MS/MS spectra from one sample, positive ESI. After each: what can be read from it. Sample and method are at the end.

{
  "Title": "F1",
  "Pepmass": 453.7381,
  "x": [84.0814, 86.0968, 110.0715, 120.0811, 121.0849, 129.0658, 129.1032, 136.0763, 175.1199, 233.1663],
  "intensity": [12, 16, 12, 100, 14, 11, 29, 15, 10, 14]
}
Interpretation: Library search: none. No confident formula. Fragments with one fitting formula: 129.0658 C5H9N2O2+, 110.0715 C5H8N3+, 86.0968 C5H12N+, 84.0814 C5H10N+. Often a marker: 86.0968 (leucine or isoleucine immonium); isomers are possible. Retention 191 s.

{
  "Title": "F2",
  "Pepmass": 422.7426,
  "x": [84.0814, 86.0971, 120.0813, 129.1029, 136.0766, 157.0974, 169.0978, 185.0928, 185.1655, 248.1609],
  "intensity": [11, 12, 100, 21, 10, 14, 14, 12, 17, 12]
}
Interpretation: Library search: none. No confident formula. Fragments with one fitting formula: 136.0766 C8H10NO+, 86.0971 C5H12N+, 84.0814 C5H10N+. Retention 193 s.

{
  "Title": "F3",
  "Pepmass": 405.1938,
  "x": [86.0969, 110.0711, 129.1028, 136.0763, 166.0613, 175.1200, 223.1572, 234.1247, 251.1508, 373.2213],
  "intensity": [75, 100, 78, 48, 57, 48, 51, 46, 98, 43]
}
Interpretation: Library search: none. No confident formula. Fragments with one fitting formula: 110.0711 C5H8N3+, 86.0969 C5H12N+. Often a marker: 110.0711 (histidine immonium), 86.0969 (leucine or isoleucine immonium); isomers are possible. Retention 193 s.

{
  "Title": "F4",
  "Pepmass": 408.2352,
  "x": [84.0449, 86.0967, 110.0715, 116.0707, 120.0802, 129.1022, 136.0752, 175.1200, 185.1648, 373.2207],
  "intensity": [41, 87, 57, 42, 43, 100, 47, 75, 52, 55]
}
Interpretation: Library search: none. No confident formula. Fragments with one fitting formula: 116.0707 C5H10NO2+, 110.0715 C5H8N3+, 86.0967 C5H12N+, 84.0449 C4H6NO+. Often a marker: 110.0715 (histidine immonium), 86.0967 (leucine or isoleucine immonium), 84.0449 (glutamate or glutamine fragment); isomers are possible. Retention 195 s.

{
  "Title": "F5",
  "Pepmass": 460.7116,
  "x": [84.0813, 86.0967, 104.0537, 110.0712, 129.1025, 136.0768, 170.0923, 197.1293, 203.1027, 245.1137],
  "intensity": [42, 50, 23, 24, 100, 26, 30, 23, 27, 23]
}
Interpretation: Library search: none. No confident formula. Fragments with one fitting formula: 170.0923 C7H12N3O2+, 136.0768 C8H10NO+, 110.0712 C5H8N3+, 86.0967 C5H12N+, 84.0813 C5H10N+. Often a marker: 136.0768 (tyrosine immonium), 110.0712 (histidine immonium), 86.0967 (leucine or isoleucine immonium); isomers are possible. Retention 197 s.

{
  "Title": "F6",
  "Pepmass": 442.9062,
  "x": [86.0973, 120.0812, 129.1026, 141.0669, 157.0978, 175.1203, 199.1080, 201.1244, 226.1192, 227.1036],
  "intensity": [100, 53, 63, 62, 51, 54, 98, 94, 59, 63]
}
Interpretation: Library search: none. No confident formula. Fragments with one fitting formula: 86.0973 C5H12N+. Often a marker: 86.0973 (leucine or isoleucine immonium); isomers are possible. Retention 199 s.

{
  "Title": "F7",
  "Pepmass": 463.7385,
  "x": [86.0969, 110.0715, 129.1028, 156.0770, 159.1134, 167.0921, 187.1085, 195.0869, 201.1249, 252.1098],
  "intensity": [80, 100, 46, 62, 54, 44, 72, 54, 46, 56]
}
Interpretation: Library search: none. No confident formula. Fragments with one fitting formula: 156.0770 C6H10N3O2+, 110.0715 C5H8N3+, 86.0969 C5H12N+. Often a marker: 110.0715 (histidine immonium), 86.0969 (leucine or isoleucine immonium); isomers are possible. Retention 199 s.

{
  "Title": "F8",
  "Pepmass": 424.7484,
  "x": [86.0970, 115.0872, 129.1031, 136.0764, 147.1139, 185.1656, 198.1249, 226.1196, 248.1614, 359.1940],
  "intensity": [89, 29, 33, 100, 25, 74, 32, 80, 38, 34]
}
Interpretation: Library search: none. No confident formula. Fragments with one fitting formula: 136.0764 C8H10NO+, 115.0872 C5H11N2O+, 86.0970 C5H12N+. Often a marker: 136.0764 (tyrosine immonium), 86.0970 (leucine or isoleucine immonium); isomers are possible. Retention 200 s.

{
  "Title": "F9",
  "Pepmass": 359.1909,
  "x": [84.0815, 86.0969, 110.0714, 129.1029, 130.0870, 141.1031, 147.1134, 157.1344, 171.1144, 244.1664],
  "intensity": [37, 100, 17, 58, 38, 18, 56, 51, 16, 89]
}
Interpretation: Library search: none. No confident formula. Fragments with one fitting formula: 157.1344 C8H17N2O+, 147.1134 C6H15N2O2+, 141.1031 C7H13N2O+, 130.0870 C6H12NO2+, 110.0714 C5H8N3+, 86.0969 C5H12N+, 84.0815 C5H10N+. Often a marker: 110.0714 (histidine immonium), 86.0969 (leucine or isoleucine immonium), 84.0815 (lysine or pipecolate immonium); isomers are possible. Retention 201 s.

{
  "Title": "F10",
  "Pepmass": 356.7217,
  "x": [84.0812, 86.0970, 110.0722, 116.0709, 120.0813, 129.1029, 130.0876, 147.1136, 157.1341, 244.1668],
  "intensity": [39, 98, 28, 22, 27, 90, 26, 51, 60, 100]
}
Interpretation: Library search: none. No confident formula. Fragments with one fitting formula: 147.1136 C6H15N2O2+, 130.0876 C6H12NO2+, 116.0709 C5H10NO2+, 86.0970 C5H12N+, 84.0812 C5H10N+. Often a marker: 86.0970 (leucine or isoleucine immonium), 84.0812 (lysine or pipecolate immonium); isomers are possible. Retention 202 s.

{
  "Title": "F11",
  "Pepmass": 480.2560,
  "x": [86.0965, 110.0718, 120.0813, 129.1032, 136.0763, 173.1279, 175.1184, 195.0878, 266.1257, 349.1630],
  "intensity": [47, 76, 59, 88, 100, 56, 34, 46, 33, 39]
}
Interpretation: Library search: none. No confident formula. Fragments with one fitting formula: 86.0965 C5H12N+. Often a marker: 86.0965 (leucine or isoleucine immonium); isomers are possible. Retention 203 s.

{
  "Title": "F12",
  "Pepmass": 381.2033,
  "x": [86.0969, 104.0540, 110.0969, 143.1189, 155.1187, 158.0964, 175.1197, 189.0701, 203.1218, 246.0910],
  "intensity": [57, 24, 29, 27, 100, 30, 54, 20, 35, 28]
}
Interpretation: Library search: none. No confident formula. Fragments with one fitting formula: 158.0964 C11H12N+, 155.1187 C8H15N2O+, 143.1189 C7H15N2O+, 110.0969 C7H12N+, 86.0969 C5H12N+. Often a marker: 86.0969 (leucine or isoleucine immonium); isomers are possible. Retention 203 s.

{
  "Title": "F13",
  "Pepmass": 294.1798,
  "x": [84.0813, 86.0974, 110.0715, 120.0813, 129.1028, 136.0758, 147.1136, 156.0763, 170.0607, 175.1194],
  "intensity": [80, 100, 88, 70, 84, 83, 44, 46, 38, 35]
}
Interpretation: Ion formula probably C15H24N3O3+. This spectrum alone may not be enough to confirm it. Retention 205 s.
Fragment ions: 84.0813 C5H10N+ | 86.0974 C5H12N+ | 110.0715 C5H8N3+ | 136.0758 C8H10NO+ | 147.1136 C6H15N2O2+

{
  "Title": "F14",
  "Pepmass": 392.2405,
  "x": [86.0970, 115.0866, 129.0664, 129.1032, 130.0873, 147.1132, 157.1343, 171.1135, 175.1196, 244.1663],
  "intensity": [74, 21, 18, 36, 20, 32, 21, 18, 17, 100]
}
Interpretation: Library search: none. No confident formula. Fragments with one fitting formula: 157.1343 C8H17N2O+, 147.1132 C6H15N2O2+, 130.0873 C6H12NO2+, 129.0664 C5H9N2O2+, 115.0866 C5H11N2O+, 86.0970 C5H12N+. Often a marker: 86.0970 (leucine or isoleucine immonium); isomers are possible. Retention 205 s.

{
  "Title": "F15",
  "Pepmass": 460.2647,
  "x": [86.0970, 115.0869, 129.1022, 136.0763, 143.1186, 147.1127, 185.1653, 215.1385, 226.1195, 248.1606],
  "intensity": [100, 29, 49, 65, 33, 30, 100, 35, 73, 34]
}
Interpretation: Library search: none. No confident formula. Fragments with one fitting formula: 147.1127 C6H15N2O2+, 143.1186 C7H15N2O+, 136.0763 C8H10NO+, 115.0869 C5H11N2O+, 86.0970 C5H12N+. Often a marker: 136.0763 (tyrosine immonium), 86.0970 (leucine or isoleucine immonium); isomers are possible. Retention 206 s.

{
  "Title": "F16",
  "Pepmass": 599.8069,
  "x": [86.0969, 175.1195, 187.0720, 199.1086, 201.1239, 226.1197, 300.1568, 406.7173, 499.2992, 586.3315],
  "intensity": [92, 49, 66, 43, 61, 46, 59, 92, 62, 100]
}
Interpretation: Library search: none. No confident formula. Fragments with one fitting formula: 86.0969 C5H12N+. Often a marker: 86.0969 (leucine or isoleucine immonium); isomers are possible. Retention 207 s.

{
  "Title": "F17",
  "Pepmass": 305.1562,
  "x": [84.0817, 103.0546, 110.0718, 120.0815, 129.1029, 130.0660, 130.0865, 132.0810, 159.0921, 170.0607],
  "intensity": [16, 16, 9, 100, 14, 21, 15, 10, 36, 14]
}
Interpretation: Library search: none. No confident formula. Fragments with one fitting formula: 103.0546 C8H7+, 84.0817 C5H10N+. Often a marker: 84.0817 (lysine or pipecolate immonium); isomers are possible. Retention 208 s.

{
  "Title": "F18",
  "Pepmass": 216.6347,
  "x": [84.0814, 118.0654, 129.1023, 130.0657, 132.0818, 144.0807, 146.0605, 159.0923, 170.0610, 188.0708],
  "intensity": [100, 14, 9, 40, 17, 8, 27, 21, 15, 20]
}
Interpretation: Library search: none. No confident formula. Retention 208 s.

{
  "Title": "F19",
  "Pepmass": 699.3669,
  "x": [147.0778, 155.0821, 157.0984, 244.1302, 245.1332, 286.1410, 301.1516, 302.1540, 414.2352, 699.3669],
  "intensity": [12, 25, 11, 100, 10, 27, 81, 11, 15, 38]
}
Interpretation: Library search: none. Ranked ion formulas (unconfirmed): C29H55N4O15+, score 0.08. Retention 209 s.

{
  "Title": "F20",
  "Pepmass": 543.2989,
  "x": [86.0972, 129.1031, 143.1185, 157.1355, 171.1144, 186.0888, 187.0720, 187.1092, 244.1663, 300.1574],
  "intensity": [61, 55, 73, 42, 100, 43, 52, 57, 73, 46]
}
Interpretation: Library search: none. No confident formula. Fragments with one fitting formula: 86.0972 C5H12N+. Often a marker: 86.0972 (leucine or isoleucine immonium); isomers are possible. Retention 211 s.

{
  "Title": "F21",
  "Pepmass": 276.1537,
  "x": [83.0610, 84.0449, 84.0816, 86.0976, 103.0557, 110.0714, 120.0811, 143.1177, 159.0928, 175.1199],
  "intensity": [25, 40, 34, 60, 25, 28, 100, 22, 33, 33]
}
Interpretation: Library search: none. No confident formula. Fragments with one fitting formula: 159.0928 C10H11N2+, 110.0714 C5H8N3+, 86.0976 C5H12N+, 84.0816 C5H10N+, 83.0610 C4H7N2+. Often a marker: 159.0928 (tryptophan immonium), 110.0714 (histidine immonium), 86.0976 (leucine or isoleucine immonium); isomers are possible. Retention 211 s.

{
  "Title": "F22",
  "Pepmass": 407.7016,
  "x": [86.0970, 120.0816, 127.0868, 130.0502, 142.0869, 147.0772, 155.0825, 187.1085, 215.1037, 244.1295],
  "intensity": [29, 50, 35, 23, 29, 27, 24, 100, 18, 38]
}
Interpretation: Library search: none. No confident formula. Fragments with one fitting formula: 147.0772 C5H11N2O3+, 142.0869 C7H12NO2+, 130.0502 C5H8NO3+, 86.0970 C5H12N+. Often a marker: 86.0970 (leucine or isoleucine immonium); isomers are possible. Retention 214 s.

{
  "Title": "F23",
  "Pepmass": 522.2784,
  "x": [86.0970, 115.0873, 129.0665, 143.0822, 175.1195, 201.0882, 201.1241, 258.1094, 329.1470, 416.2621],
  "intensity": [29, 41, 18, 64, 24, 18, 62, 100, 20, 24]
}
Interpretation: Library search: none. Ranked ion formulas (unconfirmed): C21H40N5O10+, score 0.10. Fragments with one fitting formula: 143.0822 C6H11N2O2+, 129.0665 C5H9N2O2+, 115.0873 C5H11N2O+, 86.0970 C5H12N+. Often a marker: 86.0970 (leucine or isoleucine immonium); isomers are possible. Retention 217 s.

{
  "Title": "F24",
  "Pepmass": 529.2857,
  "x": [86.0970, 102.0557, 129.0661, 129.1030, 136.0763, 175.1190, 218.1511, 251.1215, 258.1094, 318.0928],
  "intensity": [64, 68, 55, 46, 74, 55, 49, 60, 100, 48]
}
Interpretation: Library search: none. No confident formula. Fragments with one fitting formula: 129.0661 C5H9N2O2+, 102.0557 C4H8NO2+, 86.0970 C5H12N+. Often a marker: 86.0970 (leucine or isoleucine immonium); isomers are possible. Retention 217 s.

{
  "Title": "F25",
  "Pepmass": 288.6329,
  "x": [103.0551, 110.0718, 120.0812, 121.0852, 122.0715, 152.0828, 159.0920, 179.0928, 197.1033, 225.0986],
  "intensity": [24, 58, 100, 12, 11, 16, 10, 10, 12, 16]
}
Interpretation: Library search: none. No confident formula. Retention 217 s.

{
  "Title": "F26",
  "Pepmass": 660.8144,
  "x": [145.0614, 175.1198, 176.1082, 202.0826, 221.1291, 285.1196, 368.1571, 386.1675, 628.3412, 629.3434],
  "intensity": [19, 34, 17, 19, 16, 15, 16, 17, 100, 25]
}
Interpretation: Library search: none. No confident formula. Fragments with one fitting formula: 145.0614 C5H9N2O3+. Retention 219 s.

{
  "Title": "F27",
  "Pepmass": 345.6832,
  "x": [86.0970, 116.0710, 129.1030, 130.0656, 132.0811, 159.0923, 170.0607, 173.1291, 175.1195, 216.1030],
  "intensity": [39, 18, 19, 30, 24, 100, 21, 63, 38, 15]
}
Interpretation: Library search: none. No confident formula. Fragments with one fitting formula: 132.0811 C9H10N+, 130.0656 C9H8N+, 116.0710 C5H10NO2+, 86.0970 C5H12N+. Often a marker: 130.0656 (indole methylene), 86.0970 (leucine or isoleucine immonium); isomers are possible. Retention 219 s.

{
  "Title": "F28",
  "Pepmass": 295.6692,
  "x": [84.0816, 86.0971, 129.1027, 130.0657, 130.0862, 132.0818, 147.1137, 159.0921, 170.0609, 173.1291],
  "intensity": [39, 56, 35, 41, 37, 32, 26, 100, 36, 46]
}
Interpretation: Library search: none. No confident formula. Fragments with one fitting formula: 86.0971 C5H12N+, 84.0816 C5H10N+. Often a marker: 86.0971 (leucine or isoleucine immonium), 84.0816 (lysine or pipecolate immonium); isomers are possible. Retention 220 s.

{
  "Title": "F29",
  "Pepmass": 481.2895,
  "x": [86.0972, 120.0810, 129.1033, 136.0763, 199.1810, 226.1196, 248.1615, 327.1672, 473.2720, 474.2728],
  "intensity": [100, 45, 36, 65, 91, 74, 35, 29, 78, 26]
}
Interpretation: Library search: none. No confident formula. Fragments with one fitting formula: 136.0763 C8H10NO+, 86.0972 C5H12N+. Often a marker: 136.0763 (tyrosine immonium), 86.0972 (leucine or isoleucine immonium); isomers are possible. Retention 220 s.

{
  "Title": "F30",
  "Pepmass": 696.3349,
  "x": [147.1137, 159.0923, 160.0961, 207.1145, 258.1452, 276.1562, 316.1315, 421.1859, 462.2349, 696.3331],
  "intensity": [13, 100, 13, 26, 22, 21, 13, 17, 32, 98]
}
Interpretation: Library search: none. No confident formula. Fragments with one fitting formula: 159.0923 C10H11N2+. Often a marker: 159.0923 (tryptophan immonium); isomers are possible. Retention 222 s.

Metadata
Sample origin: Kyphosus
MS platform: maXis
Study design: Untargeted LC-MS/MS of digesta from gut subsections of Kyphosus fish (stomach, midgut, hindgut, pyloric caeca) to describe how gut metabolomes change along the gastrointestinal tract. The design is observational, with five fish sampled at several gut positions, paired with 16S microbiota profiling.
Preparation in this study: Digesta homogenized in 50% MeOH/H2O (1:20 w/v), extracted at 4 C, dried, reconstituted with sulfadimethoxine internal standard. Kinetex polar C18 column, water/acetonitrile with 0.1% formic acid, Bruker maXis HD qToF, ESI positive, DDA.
Material: gut digesta
Method: polar C18, ESI positive, DDA, maXis HD
Extract: 50% MeOH/H2O
Gut section: pyloric caeca
Title: Fishgut Samples from Kona June 2019
